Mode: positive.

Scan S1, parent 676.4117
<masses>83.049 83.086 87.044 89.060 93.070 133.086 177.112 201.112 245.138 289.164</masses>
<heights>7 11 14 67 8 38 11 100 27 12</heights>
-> Ion C30H62NO15+, likely [M+NH4]+ of C30H58O15; structure open. (p = 0.89). Retention time: 237 s.
Ranked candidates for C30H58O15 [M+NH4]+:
  O=C(O)CCCCCCC(=O)OCCOCCOCCOCCOCCOCCOCCOCCOCCOCCOCCO (in silico) 7%
  O=C(CCCCCCC(=O)OCCOCCOCCOCCOCCOCCO)OCCOCCOCCOCCOCCO (in silico) 4%
  something else 89%
Annotated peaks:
  83.049 C5H7O+
  83.086 C6H11+
  87.044 C4H7O2+
  89.060 C4H9O2+
  93.070 C7H9+
  177.112 C8H17O4+
  201.112 C10H17O4+
  245.138 C12H21O5+
  289.164 C14H25O6+

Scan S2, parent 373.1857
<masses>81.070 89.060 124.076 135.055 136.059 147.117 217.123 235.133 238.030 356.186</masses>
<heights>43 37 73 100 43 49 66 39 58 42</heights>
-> Composition C18H29O8+; not identified further. A better scan would help confirm this. (p = 0.97). Retention time: 233 s.
Annotated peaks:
  81.070 C6H9+
  89.060 C4H9O2+
  147.117 C11H15+
  235.133 C14H19O3+ (C4H10O5 lost)

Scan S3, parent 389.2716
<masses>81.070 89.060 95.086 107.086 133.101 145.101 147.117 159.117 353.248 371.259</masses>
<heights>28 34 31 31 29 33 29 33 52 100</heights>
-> Fragments with one fitting formula: 159.117 C12H15+, 147.117 C11H15+, 145.101 C11H13+, 107.086 C8H11+, 95.086 C7H11+, 89.060 C4H9O2+, 81.070 C6H9+. Retention time: 233 s.

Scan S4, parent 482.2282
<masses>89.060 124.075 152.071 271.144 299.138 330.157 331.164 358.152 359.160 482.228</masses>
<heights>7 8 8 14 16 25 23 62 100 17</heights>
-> Ion C26H32N3O6+, likely [M+H]+ of C26H31N3O6; structure open. (p = 0.78). Retention time: 248 s.
Annotated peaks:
  124.075 C7H10NO+
  152.071 C8H10NO2+
  271.144 C16H19N2O2+
  299.138 C17H19N2O3+ (C9H13NO3 lost)
  330.157 C18H22N2O4+•
  331.164 C18H23N2O4+ (C8H9NO2 lost)
  358.152 C19H22N2O5+•
  359.160 C19H23N2O5+ (C7H9NO lost)
  482.228 precursor

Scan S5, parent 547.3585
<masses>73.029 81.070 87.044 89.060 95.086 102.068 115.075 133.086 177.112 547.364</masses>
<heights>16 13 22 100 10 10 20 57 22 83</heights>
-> Tentative formulas, best first: C27H51N2O9+ (score 0.51, explains 96%). If C27H51N2O9+: fragments: 177.112 C8H17O4+, 115.075 C6H11O2+, 95.086 C7H11+, 89.060 C4H9O2+, 87.044 C4H7O2+, 81.070 C6H9+, 73.029 C3H5O2+. Retention time: 229 s.

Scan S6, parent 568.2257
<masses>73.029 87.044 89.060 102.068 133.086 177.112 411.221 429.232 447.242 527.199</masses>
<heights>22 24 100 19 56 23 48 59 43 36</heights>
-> Fragments with one fitting formula: 89.060 C4H9O2+, 87.044 C4H7O2+, 73.029 C3H5O2+. Retention time: 236 s.

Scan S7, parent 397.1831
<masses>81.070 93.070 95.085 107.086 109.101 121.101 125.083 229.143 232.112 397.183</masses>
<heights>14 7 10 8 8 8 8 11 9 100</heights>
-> Ion C18H30NaO8+, likely [M+Na]+ of C18H30O8; structure open. A better scan would help confirm this. (p = 0.88). Retention time: 244 s.
Annotated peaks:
  81.070 C6H9+
  93.070 C7H9+
  95.085 C7H11+
  107.086 C8H11+
  109.101 C8H13+
  229.143 C12H21O4+ (C6H9NaO4 lost)
  397.183 precursor

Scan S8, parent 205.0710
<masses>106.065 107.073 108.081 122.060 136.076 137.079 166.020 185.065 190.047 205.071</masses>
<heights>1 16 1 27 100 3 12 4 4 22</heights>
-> Fragments with one fitting formula: 136.076 C8H10NO+, 122.060 C7H8NO+. Retention time: 222 s.

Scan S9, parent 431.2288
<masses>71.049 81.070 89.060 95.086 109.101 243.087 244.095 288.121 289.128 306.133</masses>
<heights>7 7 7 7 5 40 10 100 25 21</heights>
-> Fragments with one fitting formula: 109.101 C8H13+, 95.086 C7H11+, 89.060 C4H9O2+, 81.070 C6H9+, 71.049 C4H7O+. Tentative formulas, best first: C22H31N4O5+ (score 0.34, explains 92%); C21H35O9+ (score 0.28, explains 89%). Retention time: 246 s.

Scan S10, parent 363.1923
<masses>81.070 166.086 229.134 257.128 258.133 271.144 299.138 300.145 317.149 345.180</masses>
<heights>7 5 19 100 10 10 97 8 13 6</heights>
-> Fragments with one fitting formula: 81.070 C6H9+. Tentative formulas, best first: C19H27N2O5+ (score 0.46, explains 93%). Retention time: 227 s.

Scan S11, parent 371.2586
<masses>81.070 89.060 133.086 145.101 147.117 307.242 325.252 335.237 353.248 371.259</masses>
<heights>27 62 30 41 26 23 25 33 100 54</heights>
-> Ion C24H35O3+, likely [M+H-2H2O]+ of C24H38O5; structure open. Likely class: Steroids and steroid derivatives. (p = 0.83). Retention time: 250 s.
Annotated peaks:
  81.070 C6H9+
  145.101 C11H13+
  147.117 C11H15+
  307.242 C23H31+ (CH2O2 + H2O lost)
  325.252 C23H33O+ (CH2O2 lost)
  335.237 C24H31O+ (2 H2O lost)
  353.248 C24H33O2+ (H2O lost)
  371.259 precursor

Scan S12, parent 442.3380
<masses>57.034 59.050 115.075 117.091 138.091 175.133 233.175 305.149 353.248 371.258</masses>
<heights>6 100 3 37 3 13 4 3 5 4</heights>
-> Likely PPG (7), CC(O)COC(C)COC(C)COC(C)COC(C)COC(C)COC(C)CO (C21H44O8, [M+NH4]+). (p = 0.85). Retention time: 252 s.
Ranked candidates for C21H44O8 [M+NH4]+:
  PPG (7), CC(O)COC(C)COC(C)COC(C)COC(C)COC(C)COC(C)CO 85%
  CC(O)COCC(C)OCC(C)OCC(C)OCC(C)OCC(C)OCC(C)O 3%
  something else 12%
Annotated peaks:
  57.034 C3H5O+
  59.050 C3H7O+
  117.091 C6H13O2+
  175.133 C9H19O3+

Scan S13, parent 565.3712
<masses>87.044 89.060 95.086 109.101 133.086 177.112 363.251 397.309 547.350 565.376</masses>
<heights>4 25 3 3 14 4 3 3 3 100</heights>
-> Fragments with one fitting formula: 109.101 C8H13+, 95.086 C7H11+, 89.060 C4H9O2+, 87.044 C4H7O2+. Tentative formulas, best first: C30H54NaO8+ (score 0.20, explains 96%). Retention time: 226 s.

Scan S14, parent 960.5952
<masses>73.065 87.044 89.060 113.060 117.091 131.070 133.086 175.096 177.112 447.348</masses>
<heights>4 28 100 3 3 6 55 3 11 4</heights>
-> Likely OCCOCCOCCOCCOCCOCCOCCOCCOCCOCCOCCOCCOCCOCCOCCOCCOCCOCCOCCOCCOCCO (C42H86O22, [M+NH4]+). (p = 0.77). Retention time: 214 s.
Ranked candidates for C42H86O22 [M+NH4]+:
  OCCOCCOCCOCCOCCOCCOCCOCCOCCOCCOCCOCCOCCOCCOCCOCCOCCOCCOCCOCCOCCO 77%
  something else 23%
Annotated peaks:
  87.044 C4H7O2+
  89.060 C4H9O2+ (piece *CCOCCO)
  131.070 C6H11O3+
  177.112 C8H17O4+ (piece *CCOCCOCCOCCO)

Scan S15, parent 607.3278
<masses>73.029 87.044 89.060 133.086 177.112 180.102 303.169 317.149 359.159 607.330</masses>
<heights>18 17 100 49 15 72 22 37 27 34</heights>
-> Ion C27H52NaO13+, likely [M+Na]+ of C27H52O13; structure open. Another ion of the same compound would help confirm this. (p = 0.89). Retention time: 246 s.
Annotated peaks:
  73.029 C3H5O2+
  87.044 C4H7O2+
  89.060 C4H9O2+
  177.112 C8H17O4+
  607.330 precursor

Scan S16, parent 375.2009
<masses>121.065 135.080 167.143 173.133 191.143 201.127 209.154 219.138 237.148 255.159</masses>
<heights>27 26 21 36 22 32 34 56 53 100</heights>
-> Ion C18H31O8+, likely [M+H]+ of C18H30O8; structure open. (p = 0.81). Retention time: 244 s.
Annotated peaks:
  121.065 C8H9O+
  135.080 C9H11O+
  167.143 C11H19O+
  173.133 C13H17+
  191.143 C13H19O+ (C5H12O7 lost)
  201.127 C14H17O+ (C4H14O7 lost)
  209.154 C13H21O2+ (C5H10O6 lost)
  237.148 C14H21O3+ (C4H10O5 lost)
  255.159 C14H23O4+ (C4H8O4 lost)

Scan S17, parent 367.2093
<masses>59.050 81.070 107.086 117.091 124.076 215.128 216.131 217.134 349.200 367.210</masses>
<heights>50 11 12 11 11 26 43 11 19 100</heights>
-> Mass differences fit H2O to 349.200. Fragments with one fitting formula: 124.076 C7H10NO+, 117.091 C6H13O2+, 107.086 C8H11+, 81.070 C6H9+, 59.050 C3H7O+. Retention time: 225 s.

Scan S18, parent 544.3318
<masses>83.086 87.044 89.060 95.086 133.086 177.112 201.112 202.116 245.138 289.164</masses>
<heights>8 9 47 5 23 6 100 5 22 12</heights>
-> Tentatively O=C(CCCCCCC(=O)OCCOCCOCCOCCO)OCCOCCOCCOCCO (C24H46O12, [M+NH4]+). (p = 0.60). Retention time: 226 s.
Ranked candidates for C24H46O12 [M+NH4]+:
  O=C(CCCCCCC(=O)OCCOCCOCCOCCO)OCCOCCOCCOCCO 60%
  something else 40%
Annotated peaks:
  83.086 C6H11+
  87.044 C4H7O2+
  89.060 C4H9O2+
  95.086 C7H11+
  177.112 C8H17O4+
  201.112 C10H17O4+
  245.138 C12H21O5+
  289.164 C14H25O6+

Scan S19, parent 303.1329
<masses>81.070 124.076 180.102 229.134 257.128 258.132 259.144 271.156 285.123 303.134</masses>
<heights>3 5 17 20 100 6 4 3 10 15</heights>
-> Ion C16H19N2O4+, likely [M+H]+ of C16H18N2O4; structure open. (p = 0.90). Retention time: 227 s.
Ranked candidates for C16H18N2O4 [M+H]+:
  C=CC1=C(C)C(=CC2=C(C)C(CCC(=O)O)C(=O)N2)NC1=O 17%
  something else 83%
Annotated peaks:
  124.076 C7H10NO+ (C9H9NO3 lost)
  180.102 C10H14NO2+ (C6H5NO2 lost)
  229.134 C14H17N2O+ (C2H2O3 lost)
  257.128 C15H17N2O2+ (CH2O2 lost)
  285.123 C16H17N2O3+ (H2O lost)
  303.134 precursor

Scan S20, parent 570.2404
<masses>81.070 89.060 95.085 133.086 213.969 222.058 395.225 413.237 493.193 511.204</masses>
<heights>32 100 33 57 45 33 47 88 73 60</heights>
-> Fragments with one fitting formula: 95.085 C7H11+, 89.060 C4H9O2+, 81.070 C6H9+. Retention time: 253 s.

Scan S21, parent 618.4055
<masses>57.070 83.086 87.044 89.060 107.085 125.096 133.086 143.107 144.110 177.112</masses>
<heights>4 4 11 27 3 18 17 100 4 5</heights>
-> Likely CCCCCC(=O)OCCOCCOCCOCCOCCOCCOCCOCCOCCOCCOCCO (C28H56O13, [M+NH4]+). (p = 0.70). Retention time: 227 s.
Ranked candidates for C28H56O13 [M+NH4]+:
  CCCCCC(=O)OCCOCCOCCOCCOCCOCCOCCOCCOCCOCCOCCO 70%
  CCC(C)(C)C(=O)OCCOCCOCCOCCOCCOCCOCCOCCOCCOCCOCCO 3%
  something else 27%
Annotated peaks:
  87.044 C4H7O2+
  89.060 C4H9O2+ (piece *CCOCCO)
  125.096 C8H13O+
  143.107 C8H15O2+ (piece *CCOC(=O)CCCCC)
  177.112 C8H17O4+ (piece *CCOCCOCCOCCO)

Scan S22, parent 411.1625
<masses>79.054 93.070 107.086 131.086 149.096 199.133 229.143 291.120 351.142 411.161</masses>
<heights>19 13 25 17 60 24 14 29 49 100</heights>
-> Ion C18H28NaO9+, likely [M+Na]+ of C18H28O9; structure open. (p = 0.89). Retention time: 249 s.
Annotated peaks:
  79.054 C6H7+
  93.070 C7H9+
  107.086 C8H11+
  131.086 C10H11+
  149.096 C10H13O+
  199.133 C11H19O3+
  229.143 C12H21O4+ (C6H7NaO5 lost)
  291.120 C14H20NaO5+ (C4H8O4 lost)
  351.142 C16H24NaO7+ (C2H4O2 lost)
  411.161 precursor

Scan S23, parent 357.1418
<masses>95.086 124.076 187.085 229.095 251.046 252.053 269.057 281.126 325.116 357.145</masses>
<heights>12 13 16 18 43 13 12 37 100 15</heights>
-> Ion C17H22N2NaO5+, likely [M+Na]+ of C17H22N2O5; structure open. A better scan would help confirm this. (p = 0.71). Retention time: 215 s.
Annotated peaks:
  95.086 C7H11+
  124.076 C7H10NO+
  187.085 C9H12N2NaO+ (C8H10O4 lost)
  229.095 C11H14N2NaO2+ (C6H8O3 lost)
  281.126 C15H18N2NaO2+ (C2H4O3 lost)
  325.116 C16H18N2NaO4+ (CH4O lost)
  357.145 precursor

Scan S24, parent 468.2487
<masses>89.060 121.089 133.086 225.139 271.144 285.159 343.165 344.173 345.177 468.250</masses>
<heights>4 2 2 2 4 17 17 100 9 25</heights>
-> Best ion formula, uncertain: C26H34N3O5+. A better scan would help confirm this. (p = 0.75). Retention time: 230 s.
Annotated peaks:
  285.159 C17H21N2O2+ (C9H13NO3 lost)
  343.165 C19H23N2O4+ (C7H11NO lost)
  344.173 C19H24N2O4+•
  468.250 precursor

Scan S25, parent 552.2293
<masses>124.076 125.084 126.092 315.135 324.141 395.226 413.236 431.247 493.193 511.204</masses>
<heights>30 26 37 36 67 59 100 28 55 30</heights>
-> Fragments with one fitting formula: 126.092 C7H12NO+, 124.076 C7H10NO+. Tentative formulas, best first: C20H40N3NaO11P+ (score 0.22, explains 97%). Retention time: 251 s.

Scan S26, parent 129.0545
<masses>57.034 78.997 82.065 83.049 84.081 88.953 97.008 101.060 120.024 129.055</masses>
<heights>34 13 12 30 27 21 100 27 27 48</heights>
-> Mass differences fit CO to 101.060, CH2O2 to 83.049. Fragments with one fitting formula: 101.060 C5H9O2+, 83.049 C5H7O+, 57.034 C3H5O+. Retention time: 224 s.

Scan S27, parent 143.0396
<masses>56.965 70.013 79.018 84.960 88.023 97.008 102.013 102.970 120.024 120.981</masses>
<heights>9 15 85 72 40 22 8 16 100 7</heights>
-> No annotation. Retention time: 214 s.

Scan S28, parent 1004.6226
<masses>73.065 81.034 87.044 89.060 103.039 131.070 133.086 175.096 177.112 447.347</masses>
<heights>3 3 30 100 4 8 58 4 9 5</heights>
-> Likely OCCOCCOCCOCCOCCOCCOCCOCCOCCOCCOCCOCCOCCOCCOCCOCCOCCOCCOCCOCCOCCOCCO (C44H90O23, [M+NH4]+). Likely class: Organooxygen compounds. (p = 0.74). Retention time: 217 s.
Ranked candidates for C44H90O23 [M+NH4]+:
  OCCOCCOCCOCCOCCOCCOCCOCCOCCOCCOCCOCCOCCOCCOCCOCCOCCOCCOCCOCCOCCOCCO 74%
  something else 26%
Annotated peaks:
  87.044 C4H7O2+
  89.060 C4H9O2+ (piece *CCOCCO)
  103.039 C4H7O3+
  131.070 C6H11O3+
  177.112 C8H17O4+ (piece *CCOCCOCCOCCO)
  447.347 C28H47O4+

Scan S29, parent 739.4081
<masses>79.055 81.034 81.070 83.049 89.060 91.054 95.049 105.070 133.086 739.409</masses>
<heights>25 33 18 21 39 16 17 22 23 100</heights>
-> Ion C33H64NaO16+, likely [M+Na]+ of C33H64O16; structure open. Another ion of the same compound would help confirm this. (p = 0.83). Retention time: 254 s.
Annotated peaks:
  79.055 C6H7+
  81.034 C5H5O+
  81.070 C6H9+
  83.049 C5H7O+
  89.060 C4H9O2+
  91.054 C7H7+
  95.049 C6H7O+
  105.070 C8H9+
  739.409 precursor

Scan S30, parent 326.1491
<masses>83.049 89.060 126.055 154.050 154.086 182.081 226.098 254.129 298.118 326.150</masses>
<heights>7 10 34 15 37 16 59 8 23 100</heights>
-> Mass differences fit C2H4 to 298.118. Fragments with one fitting formula: 154.086 C8H12NO2+, 154.050 C7H8NO3+, 126.055 C6H8NO2+, 89.060 C4H9O2+, 83.049 C5H7O+. Tentative formulas, best first: C18H20N3O3+ (score 0.22, explains 94%). Retention time: 238 s.

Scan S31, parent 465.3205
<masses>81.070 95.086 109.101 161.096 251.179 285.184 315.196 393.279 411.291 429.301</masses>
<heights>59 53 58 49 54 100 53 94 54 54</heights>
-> Ion C27H45O6+, likely [M+H]+ of C27H44O6; structure open. (p = 0.81). Retention time: 240 s.
Annotated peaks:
  81.070 C6H9+
  95.086 C7H11+
  109.101 C8H13+
  161.096 C11H13O+
  251.179 C19H23+
  393.279 C27H37O2+ (H8O4 lost)
  411.291 C27H39O3+ (3 H2O lost)
  429.301 C27H41O4+ (2 H2O lost)

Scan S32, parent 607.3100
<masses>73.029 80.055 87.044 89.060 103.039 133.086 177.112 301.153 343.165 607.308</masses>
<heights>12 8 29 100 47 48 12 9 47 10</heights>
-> Best ion formula, uncertain: C33H43N4O7+. (p = 0.59). Retention time: 225 s.
Annotated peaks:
  73.029 C3H5O2+
  87.044 C4H7O2+
  103.039 C4H7O3+
  343.165 C19H23N2O4+
  607.308 precursor

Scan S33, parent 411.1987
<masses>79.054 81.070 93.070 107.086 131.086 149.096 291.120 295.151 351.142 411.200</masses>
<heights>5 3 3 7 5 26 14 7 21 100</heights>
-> Ion C19H32NaO8+, likely [M+Na]+ of C19H32O8; structure open. (p = 0.85). Retention time: 253 s.
Annotated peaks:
  79.054 C6H7+
  81.070 C6H9+
  93.070 C7H9+
  107.086 C8H11+
  131.086 C10H11+
  149.096 C10H13O+
  291.120 C14H20NaO5+ (C5H12O3 lost)
  295.151 C14H24NaO5+ (C5H8O3 lost)
  351.142 C16H24NaO7+ (C3H8O lost)
  411.200 precursor

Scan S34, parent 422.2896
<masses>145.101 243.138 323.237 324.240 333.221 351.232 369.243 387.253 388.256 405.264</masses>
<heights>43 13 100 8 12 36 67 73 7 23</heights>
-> [M+NH4]+ of C24H36O5; a weak lead is 3a-7,12-diketo-cholanic-acid, CC(CCC(=O)O)C1CCC2C3C(=O)CC4CC(O)CCC4(C)C3CC(=O)C12C or something close to it. (p = 0.64). Retention time: 253 s.
Ranked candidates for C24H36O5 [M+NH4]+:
  3a-7,12-diketo-cholanic-acid, CC(CCC(=O)O)C1CCC2C3C(=O)CC4CC(O)CCC4(C)C3CC(=O)C12C 34%
  3alpha-Hydroxy-1,7-dioxo-5beta-cholan-24-oic Acid, CC(CCC(=O)O)C1CCC2C3C(=O)CC4CC(O)CC(=O)C4(C)C3CCC12C 5%
  CC(CCC(=O)O)C1CCC2C3CC(=O)C4CC(=O)CCC4(C)C3CC(O)C12C 3%
  something else 58%
Annotated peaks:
  145.101 C11H13+
  323.237 C23H31O+ (CH9NO4 lost)
  333.221 C24H29O+ (H11NO4 lost)
  351.232 C24H31O2+ (H9NO3 lost)
  369.243 C24H33O3+ (2 H2O + NH3 lost)
  387.253 C24H35O4+ (H2O + NH3 lost)
  405.264 C24H37O5+ (NH3 lost)

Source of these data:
Organism: Homo sapiens
Instrument: Q Exactive
Study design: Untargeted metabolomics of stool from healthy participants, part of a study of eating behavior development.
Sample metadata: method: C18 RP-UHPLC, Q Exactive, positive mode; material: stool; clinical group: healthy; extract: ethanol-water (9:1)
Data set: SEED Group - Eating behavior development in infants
Keywords: Metabolomics
